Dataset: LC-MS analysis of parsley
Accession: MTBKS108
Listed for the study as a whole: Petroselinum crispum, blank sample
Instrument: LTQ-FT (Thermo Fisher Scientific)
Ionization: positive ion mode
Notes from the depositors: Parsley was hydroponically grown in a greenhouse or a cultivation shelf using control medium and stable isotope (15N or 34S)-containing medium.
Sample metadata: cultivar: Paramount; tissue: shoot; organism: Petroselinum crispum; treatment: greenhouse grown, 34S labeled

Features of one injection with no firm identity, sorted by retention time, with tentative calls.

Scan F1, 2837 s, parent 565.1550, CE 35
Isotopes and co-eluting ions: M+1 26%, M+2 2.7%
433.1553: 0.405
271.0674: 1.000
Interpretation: Tentative composition C26H29O14+. This scan alone may not settle the call.

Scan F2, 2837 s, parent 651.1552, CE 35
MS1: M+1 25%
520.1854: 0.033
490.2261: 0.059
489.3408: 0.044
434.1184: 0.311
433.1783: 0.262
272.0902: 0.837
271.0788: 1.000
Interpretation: The ion is C29H31O17+. This scan alone may not settle the call.

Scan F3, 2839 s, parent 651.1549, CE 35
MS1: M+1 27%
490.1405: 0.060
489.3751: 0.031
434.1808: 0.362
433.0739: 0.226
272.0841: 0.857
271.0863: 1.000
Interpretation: The ion is C29H31O17+. This scan alone may not settle the call. Much of the strong signal is not assigned to this ion.

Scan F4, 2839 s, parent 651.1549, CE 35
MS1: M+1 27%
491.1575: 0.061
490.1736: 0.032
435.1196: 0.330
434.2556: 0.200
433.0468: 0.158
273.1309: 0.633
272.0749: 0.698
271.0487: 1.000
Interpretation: The ion is C29H31O17+. This scan alone may not settle the call.

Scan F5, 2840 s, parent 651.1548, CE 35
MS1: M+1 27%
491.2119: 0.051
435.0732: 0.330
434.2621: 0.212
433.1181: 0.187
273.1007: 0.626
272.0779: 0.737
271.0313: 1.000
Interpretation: The ion is C29H31O17+. This scan alone may not settle the call. Much of the strong signal is not assigned to this ion.

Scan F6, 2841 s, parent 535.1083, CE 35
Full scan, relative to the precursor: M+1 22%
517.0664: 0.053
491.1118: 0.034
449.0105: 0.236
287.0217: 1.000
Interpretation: Tentative composition C24H23O14+. This scan alone may not settle the call.

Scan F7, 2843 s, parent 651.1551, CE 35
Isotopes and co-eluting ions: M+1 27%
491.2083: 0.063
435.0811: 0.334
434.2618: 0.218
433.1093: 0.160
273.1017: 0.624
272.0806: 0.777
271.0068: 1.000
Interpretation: The ion is C29H31O17+. This scan alone may not settle the call.

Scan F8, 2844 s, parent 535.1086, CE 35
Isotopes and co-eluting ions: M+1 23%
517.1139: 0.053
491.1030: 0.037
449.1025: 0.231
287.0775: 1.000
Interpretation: Tentative composition C24H23O14+. This scan alone may not settle the call. Estimated probability 0.71.
Peaks:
- 287.0775 C12H15O8+

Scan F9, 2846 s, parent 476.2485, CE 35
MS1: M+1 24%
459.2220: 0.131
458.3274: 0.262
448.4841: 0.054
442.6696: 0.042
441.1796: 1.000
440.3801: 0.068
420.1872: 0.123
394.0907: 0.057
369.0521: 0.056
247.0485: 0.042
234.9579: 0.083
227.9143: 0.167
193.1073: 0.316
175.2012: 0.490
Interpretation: Precursor loses NH3 to 459.2220, C4H8 to 420.1872. Formula: undetermined. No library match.

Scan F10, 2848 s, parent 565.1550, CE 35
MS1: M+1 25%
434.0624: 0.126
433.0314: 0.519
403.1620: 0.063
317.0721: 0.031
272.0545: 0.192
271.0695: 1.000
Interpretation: The ion is C26H29O14+. This scan alone may not settle the call. Much of the strong signal is not assigned to this ion.

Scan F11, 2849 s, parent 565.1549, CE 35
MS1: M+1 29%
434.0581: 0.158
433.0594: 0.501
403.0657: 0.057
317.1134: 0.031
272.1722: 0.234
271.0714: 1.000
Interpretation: The ion is C26H29O14+. This scan alone may not settle the call. Much of the strong signal is not assigned to this ion.

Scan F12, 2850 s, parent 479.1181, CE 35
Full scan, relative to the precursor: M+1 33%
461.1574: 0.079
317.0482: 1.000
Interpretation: Tentative composition C22H23O12+. This scan alone may not settle the call.

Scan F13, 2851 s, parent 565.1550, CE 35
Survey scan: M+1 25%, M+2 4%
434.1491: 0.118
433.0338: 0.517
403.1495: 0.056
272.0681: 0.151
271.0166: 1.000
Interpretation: The ion is C26H29O14+. This scan alone may not settle the call.

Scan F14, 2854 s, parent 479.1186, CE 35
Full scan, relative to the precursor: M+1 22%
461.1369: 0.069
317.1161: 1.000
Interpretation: Tentative composition C22H23O12+. This scan alone may not settle the call. Estimated probability 0.86.

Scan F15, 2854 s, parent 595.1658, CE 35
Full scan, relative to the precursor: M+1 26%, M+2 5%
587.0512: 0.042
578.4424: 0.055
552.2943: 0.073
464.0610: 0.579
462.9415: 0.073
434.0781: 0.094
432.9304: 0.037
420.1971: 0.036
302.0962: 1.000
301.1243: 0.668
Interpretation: The ion is C27H31O15+. This scan alone may not settle the call.
